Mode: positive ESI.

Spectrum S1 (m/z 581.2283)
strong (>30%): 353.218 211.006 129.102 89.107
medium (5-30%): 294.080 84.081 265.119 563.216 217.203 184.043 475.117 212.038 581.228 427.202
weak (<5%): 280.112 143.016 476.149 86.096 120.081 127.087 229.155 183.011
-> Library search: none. Tentative formulas, best first: C27H30FN8O6+ (100% of fragment height); C26H37N4O9S+ (96% of fragment height). The first would be C27H29FN8O6 as [M+H]+. Under C27H30FN8O6+: fragments: 563.216 C27H28FN8O5+, 280.112 C21H14N+, 129.102 C6H13N2O+, 89.107 C4H13N2+, 84.081 C5H10N+. Mass differences fit H2O to 563.216. RT = 254 s

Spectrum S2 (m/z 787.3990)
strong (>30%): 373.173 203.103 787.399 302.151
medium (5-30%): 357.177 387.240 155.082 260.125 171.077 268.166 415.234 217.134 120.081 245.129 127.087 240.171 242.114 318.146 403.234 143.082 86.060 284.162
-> Tentative composition C37H55N8O11+. Confidence 0.51. RT = 256 s.
Annotated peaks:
- 787.399 precursor
- 302.151 C16H20N3O3+
- 284.162 C14H18N7+
- 268.166 C13H22N3O3+
- 245.129 C14H17N2O2+
- 240.171 C12H22N3O2+
- 217.134 C13H17N2O+
- 203.103 C8H15N2O4+
- 171.077 C7H11N2O3+
- 155.082 C7H11N2O2+
- 143.082 C6H11N2O2+
- 127.087 C6H11N2O+
- 120.081 C8H10N+
- 86.060 C4H8NO+

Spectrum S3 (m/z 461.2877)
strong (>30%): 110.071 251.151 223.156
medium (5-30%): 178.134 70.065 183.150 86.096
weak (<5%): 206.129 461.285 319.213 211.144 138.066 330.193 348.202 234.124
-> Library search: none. Tentative formulas, best first: C23H37N6O4+ (97% of fragment height). By mass alone: 110.071 C5H8N3+, 86.096 C5H12N+, 70.065 C4H8N+. Possible markers: 110.071 (histidine immonium). RT = 256 s

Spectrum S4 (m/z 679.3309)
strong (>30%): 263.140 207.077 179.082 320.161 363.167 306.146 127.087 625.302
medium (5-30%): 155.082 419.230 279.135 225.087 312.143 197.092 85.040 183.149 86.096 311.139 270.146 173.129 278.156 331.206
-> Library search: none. Formula: undetermined. By mass alone: 173.129 C8H17N2O2+, 155.082 C7H11N2O2+, 127.087 C6H11N2O+, 86.096 C5H12N+, 85.040 C3H5N2O+. RT = 256 s

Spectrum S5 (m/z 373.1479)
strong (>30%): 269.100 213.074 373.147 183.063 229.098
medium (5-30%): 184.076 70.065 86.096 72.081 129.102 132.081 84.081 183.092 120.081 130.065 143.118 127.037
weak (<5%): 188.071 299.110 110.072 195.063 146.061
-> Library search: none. Formula: undetermined. By mass alone: 143.118 C7H15N2O+, 132.081 C9H10N+, 130.065 C9H8N+, 129.102 C6H13N2O+, 120.081 C8H10N+, 86.096 C5H12N+, 84.081 C5H10N+, 72.081 C4H10N+, 70.065 C4H8N+. Possible markers: 70.065 (proline immonium). RT = 257 s

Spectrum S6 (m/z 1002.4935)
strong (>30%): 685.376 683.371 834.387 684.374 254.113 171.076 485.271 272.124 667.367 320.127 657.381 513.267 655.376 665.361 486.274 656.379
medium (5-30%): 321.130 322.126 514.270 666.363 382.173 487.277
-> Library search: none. Formula: undetermined. By mass alone: 171.076 C7H11N2O3+. RT = 258 s

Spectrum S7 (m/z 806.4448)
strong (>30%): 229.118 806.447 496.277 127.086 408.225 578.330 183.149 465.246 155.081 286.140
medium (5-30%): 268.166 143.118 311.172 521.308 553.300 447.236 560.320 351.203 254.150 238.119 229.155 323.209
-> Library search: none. Formula: undetermined. By mass alone: 155.081 C7H11N2O2+, 143.118 C7H15N2O+, 127.086 C6H11N2O+. RT = 258 s

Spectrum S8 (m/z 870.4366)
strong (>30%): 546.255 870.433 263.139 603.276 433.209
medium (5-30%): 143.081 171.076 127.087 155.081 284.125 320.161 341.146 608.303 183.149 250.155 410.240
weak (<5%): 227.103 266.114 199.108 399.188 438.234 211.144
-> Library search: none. Formula: undetermined. By mass alone: 171.076 C7H11N2O3+, 155.081 C7H11N2O2+, 143.081 C6H11N2O2+, 127.087 C6H11N2O+. RT = 259 s

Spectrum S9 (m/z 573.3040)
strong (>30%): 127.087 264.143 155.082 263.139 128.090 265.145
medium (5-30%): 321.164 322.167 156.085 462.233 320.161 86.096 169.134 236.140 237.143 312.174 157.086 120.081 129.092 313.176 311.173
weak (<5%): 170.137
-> C28H41N6O7+; most likely C28H40N6O7 as [M+H]+. No structure assigned. Class: Polypeptides. Confidence 0.84. RT = 260 s.
Annotated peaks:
- 462.233 C22H32N5O6+
- 322.167 C18H20N5O+
- 320.161 C16H22N3O4+
- 312.174 C23H22N+
- 265.145 C16H17N4+
- 263.139 C14H19N2O3+
- 236.140 C12H18N3O2+
- 169.134 C9H17N2O+
- 155.082 C7H11N2O2+
- 127.087 C6H11N2O+
- 120.081 C8H10N+
- 86.096 C5H12N+
Candidates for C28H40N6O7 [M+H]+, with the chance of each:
- CC(C)C(NC(=O)C1CCCN1C(=O)CN)C(=O)NCC(=O)N1CCCC1C(=O)NC(Cc1ccccc1)C(=O)O (in silico) 15%
- other 85%

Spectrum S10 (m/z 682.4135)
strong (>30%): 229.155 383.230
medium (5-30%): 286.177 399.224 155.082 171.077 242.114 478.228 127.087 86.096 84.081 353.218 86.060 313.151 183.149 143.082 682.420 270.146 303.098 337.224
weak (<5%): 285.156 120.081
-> Tentative composition C32H56N7O9+. This ion alone may not settle the call. Confidence 0.62. RT = 260 s.
Annotated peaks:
- 682.420 precursor
- 478.228 C22H32N5O7+
- 399.224 C18H31N4O6+
- 383.230 C18H31N4O5+
- 337.224 C17H29N4O3+
- 313.151 C13H21N4O5+
- 285.156 C12H21N4O4+
- 242.114 C10H16N3O4+
- 229.155 C11H21N2O3+
- 183.149 C10H19N2O+
- 171.077 C7H11N2O3+
- 155.082 C7H11N2O2+
- 143.082 C6H11N2O2+
- 127.087 C6H11N2O+
- 86.096 C5H12N+
- 86.060 C4H8NO+
- 84.081 C5H10N+

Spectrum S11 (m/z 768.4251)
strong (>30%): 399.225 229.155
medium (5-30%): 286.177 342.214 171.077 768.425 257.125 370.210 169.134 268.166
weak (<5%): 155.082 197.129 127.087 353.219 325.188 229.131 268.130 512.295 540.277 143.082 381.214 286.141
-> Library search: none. Formula: undetermined. By mass alone: 171.077 C7H11N2O3+, 169.134 C9H17N2O+. RT = 261 s

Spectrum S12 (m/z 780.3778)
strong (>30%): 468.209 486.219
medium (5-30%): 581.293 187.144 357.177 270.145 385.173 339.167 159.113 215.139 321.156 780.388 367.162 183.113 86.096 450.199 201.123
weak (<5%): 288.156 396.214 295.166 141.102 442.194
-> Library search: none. Formula: undetermined. By mass alone: 159.113 C7H15N2O2+, 86.096 C5H12N+. RT = 262 s

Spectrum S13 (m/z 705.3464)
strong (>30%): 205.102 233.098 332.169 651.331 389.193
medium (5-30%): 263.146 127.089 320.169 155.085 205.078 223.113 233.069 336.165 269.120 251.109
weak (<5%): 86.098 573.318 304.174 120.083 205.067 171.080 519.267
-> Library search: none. Formula: undetermined. By mass alone: 155.085 C12H11+. RT = 262 s

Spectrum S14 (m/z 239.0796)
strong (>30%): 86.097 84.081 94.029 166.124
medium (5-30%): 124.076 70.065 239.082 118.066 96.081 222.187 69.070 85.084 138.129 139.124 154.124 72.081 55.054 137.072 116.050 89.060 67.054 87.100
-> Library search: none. Formula: undetermined. By mass alone: 137.072 C7H9N2O+, 124.076 C7H10NO+, 118.066 C8H8N+, 116.050 C8H6N+, 96.081 C6H10N+, 94.029 C5H4NO+, 89.060 C4H9O2+, 86.097 C5H12N+, 84.081 C5H10N+, 72.081 C4H10N+, 70.065 C4H8N+, 69.070 C5H9+, 67.054 C5H7+, 55.054 C4H7+. Possible markers: 86.097 (leucine or isoleucine immonium), 84.081 (lysine or pipecolate immonium), 70.065 (proline immonium). RT = 263 s

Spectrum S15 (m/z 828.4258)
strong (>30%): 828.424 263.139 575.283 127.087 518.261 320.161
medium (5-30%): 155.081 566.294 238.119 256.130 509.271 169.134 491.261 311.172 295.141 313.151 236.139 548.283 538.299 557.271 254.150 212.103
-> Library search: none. Formula: undetermined. By mass alone: 169.134 C9H17N2O+, 155.081 C7H11N2O2+, 127.087 C6H11N2O+. RT = 263 s

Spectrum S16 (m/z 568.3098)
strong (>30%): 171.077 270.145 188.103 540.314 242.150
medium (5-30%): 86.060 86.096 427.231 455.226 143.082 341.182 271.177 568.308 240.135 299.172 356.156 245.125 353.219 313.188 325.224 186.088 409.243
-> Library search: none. Formula: undetermined. Mass differences fit CO to 540.314. By mass alone: 171.077 C7H11N2O3+, 143.082 C6H11N2O2+, 86.096 C5H12N+, 86.060 C4H8NO+. Possible markers: 86.096 (leucine or isoleucine immonium). RT = 264 s

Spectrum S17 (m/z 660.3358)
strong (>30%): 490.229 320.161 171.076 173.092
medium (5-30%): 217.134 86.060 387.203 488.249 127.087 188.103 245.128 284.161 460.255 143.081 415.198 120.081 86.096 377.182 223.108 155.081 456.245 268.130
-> C31H46N7O9+; most likely C31H45N7O9 as [M+H]+. No structure assigned. Confidence 0.85. RT = 264 s.
Annotated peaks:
- 490.229 C23H32N5O7+
- 488.249 C24H34N5O6+
- 456.245 C20H34N5O7+
- 320.161 C16H22N3O4+
- 268.130 C12H18N3O4+
- 245.128 C14H17N2O2+
- 223.108 C11H15N2O3+
- 217.134 C13H17N2O+
- 188.103 C7H14N3O3+
- 173.092 C7H13N2O3+
- 171.076 C7H11N2O3+
- 155.081 C7H11N2O2+
- 143.081 C6H11N2O2+
- 127.087 C6H11N2O+
- 120.081 C8H10N+
- 86.096 C5H12N+
- 86.060 C4H8NO+

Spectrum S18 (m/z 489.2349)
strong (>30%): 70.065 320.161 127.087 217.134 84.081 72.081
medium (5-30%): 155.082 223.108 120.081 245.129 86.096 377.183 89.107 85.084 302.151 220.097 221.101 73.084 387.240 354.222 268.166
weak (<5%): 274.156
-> Tentatively Cepaciachelin, NCCCCNC(=O)C(CCCCNC(=O)c1cccc(O)c1O)NC(=O)c1cccc(O)c1O (C24H32N4O7, [M+H]+). Class: Benzene and substituted derivatives. This scan alone may not settle the call. Confidence 0.63. RT = 264 s.
Annotated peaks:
- 387.240 C21H31N4O3+
- 377.183 C18H25N4O5+
- 320.161 C16H22N3O4+
- 302.151 C16H20N3O3+
- 274.156 C15H20N3O2+
- 268.166 C13H22N3O3+
- 245.129 C14H17N2O2+
- 223.108 C11H15N2O3+
- 220.097 C12H14NO3+
- 217.134 C13H17N2O+
- 155.082 C7H11N2O2+
- 127.087 C6H11N2O+
- 120.081 C8H10N+
- 89.107 C4H13N2+
- 86.096 C5H12N+
- 84.081 C5H10N+
- 72.081 C4H10N+
- 70.065 C4H8N+
Candidates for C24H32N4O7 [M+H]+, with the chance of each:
- Cepaciachelin, NCCCCNC(=O)C(CCCCNC(=O)c1cccc(O)c1O)NC(=O)c1cccc(O)c1O 63%
- other 37%

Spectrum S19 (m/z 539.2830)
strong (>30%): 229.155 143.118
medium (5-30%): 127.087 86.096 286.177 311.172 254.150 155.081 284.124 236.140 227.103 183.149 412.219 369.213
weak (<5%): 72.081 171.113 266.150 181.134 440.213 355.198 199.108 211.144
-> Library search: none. Tentative formulas, best first: C24H39N6O8+ (100% of fragment height). By mass alone: 155.081 C7H11N2O2+, 143.118 C7H15N2O+, 127.087 C6H11N2O+, 86.096 C5H12N+. Possible markers: 86.096 (leucine or isoleucine immonium). RT = 264 s

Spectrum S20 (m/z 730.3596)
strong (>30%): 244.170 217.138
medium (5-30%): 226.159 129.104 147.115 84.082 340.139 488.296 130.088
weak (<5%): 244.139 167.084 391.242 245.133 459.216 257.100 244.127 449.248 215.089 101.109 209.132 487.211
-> C35H52N7O8S+; most likely C35H51N7O8S as [M+H]+. No structure assigned. Confidence 0.89. RT = 265 s.
Annotated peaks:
- 245.133 C19H17+
- 244.170 C16H22NO+
- 226.159 C16H20N+
- 217.138 C10H21N2OS+
- 167.084 C5H15N2O2S+
Candidates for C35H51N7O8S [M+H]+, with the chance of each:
- CSCCC(NC(=O)C1CCC(=O)N1)C(=O)N1CCCC1C(=O)NC(Cc1ccccc1)C(=O)N1CCCC1C(=O)NC(CCCCN)C(=O)O (in silico) 20%
- other 80%

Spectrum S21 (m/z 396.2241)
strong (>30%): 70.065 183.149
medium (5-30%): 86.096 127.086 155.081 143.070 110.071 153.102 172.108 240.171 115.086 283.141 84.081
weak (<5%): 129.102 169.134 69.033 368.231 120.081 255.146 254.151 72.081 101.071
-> C18H30N5O5+; most likely C18H29N5O5 as [M+H]+. No structure assigned. Confidence 0.76. RT = 265 s.
Annotated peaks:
- 368.231 C17H30N5O4+ (CO lost)
- 255.146 C11H19N4O3+
- 240.171 C12H22N3O2+
- 183.149 C10H19N2O+
- 172.108 C7H14N3O2+
- 169.134 C9H17N2O+
- 155.081 C7H11N2O2+
- 153.102 C8H13N2O+
- 143.070 C7H11O3+
- 129.102 C6H13N2O+
- 127.086 C6H11N2O+
- 120.081 C8H10N+
- 115.086 C5H11N2O+
- 110.071 C5H8N3+
- 86.096 C5H12N+
- 84.081 C5H10N+
- 70.065 C4H8N+
- 69.033 C4H5O+
Candidates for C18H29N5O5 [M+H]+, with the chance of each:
- CCC(C)C1NC(=O)CNC(=O)C2CCCN2C(=O)C(C)NC(=O)CNC1=O (in silico) 5%
- CCC(C)C1NC(=O)CNC(=O)C(C)NC(=O)CNC(=O)C2CCCN2C1=O (in silico) 4%
- CC(C)CC1NC(=O)C2CCCN2C(=O)CNC(=O)CNC(=O)C(C)NC1=O (in silico) 3%
- other 88%

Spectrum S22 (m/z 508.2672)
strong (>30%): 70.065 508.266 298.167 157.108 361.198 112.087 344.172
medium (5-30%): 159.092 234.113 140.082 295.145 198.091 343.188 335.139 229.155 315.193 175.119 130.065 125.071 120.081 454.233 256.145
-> [M+H]+ of C26H33N7O4; a weak lead is NC(N)=NCCCC(N)C(=O)NC(Cc1c[nH]c2ccccc12)C(=O)NC(Cc1ccccc1)C(=O)O or something close to it. Class: Polypeptides. Confidence 0.53. RT = 266 s.
Annotated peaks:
- 508.266 precursor
- 361.198 C17H25N6O3+
- 344.172 C17H22N5O3+
- 343.188 C17H23N6O2+
- 335.139 C20H19N2O3+
- 315.193 C16H23N6O+
- 298.167 C16H20N5O+
- 295.145 C18H19N2O2+
- 256.145 C15H18N3O+
- 234.113 C13H16NO3+
- 229.155 C11H21N2O3+
- 198.091 C13H12NO+
- 175.119 C6H15N4O2+
- 159.092 C10H11N2+
- 157.108 C6H13N4O+
- 140.082 C6H10N3O+
- 130.065 C9H8N+
- 125.071 C6H9N2O+
- 120.081 C8H10N+
- 112.087 C5H10N3+
- 70.065 C4H8N+
Candidates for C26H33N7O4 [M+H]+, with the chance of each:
- NC(N)=NCCCC(N)C(=O)NC(Cc1c[nH]c2ccccc12)C(=O)NC(Cc1ccccc1)C(=O)O 53%
- other 47%

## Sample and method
Sample origin: Burkholderia
Mass spectrometer: Orbitrap ID-X
Extract: butanol
Method: Orbitrap ID-X LC-MS/MS
Medium: 2S4G
Title: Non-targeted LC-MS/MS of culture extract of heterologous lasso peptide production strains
